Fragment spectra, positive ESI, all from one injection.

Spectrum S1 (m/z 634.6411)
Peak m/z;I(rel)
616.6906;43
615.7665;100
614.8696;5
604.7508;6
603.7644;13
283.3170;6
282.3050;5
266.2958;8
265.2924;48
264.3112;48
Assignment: Ion formula probably C42H82NO2+. What was isolated is the M+2 isotope of that ion. Eluted at 1535 s.

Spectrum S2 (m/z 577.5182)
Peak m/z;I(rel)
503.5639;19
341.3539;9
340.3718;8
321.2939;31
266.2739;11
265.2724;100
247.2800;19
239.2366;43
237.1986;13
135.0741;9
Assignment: The ion is C37H69O4+. This scan alone may not settle the call. Much of the strong signal is not assigned to this ion. Eluted at 1539 s.

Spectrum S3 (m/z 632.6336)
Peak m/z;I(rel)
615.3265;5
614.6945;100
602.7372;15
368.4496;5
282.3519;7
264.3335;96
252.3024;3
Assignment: The ion is C42H82NO2+. This scan alone may not settle the call. Much of the strong signal is not assigned to this ion. Eluted at 1541 s.

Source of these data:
Sample origin: Homo sapiens
Instrument: LTQ Orbitrap Velos
Method: positive ion mode lipidomics, LC-MS/MS
Material: cultured cells (lipid extract)
Strain: Huh7 cell line
Treatment: vehicle (DMSO)
Time: 72 h
Project: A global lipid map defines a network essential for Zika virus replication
Tags: lipidomics, Zika virus
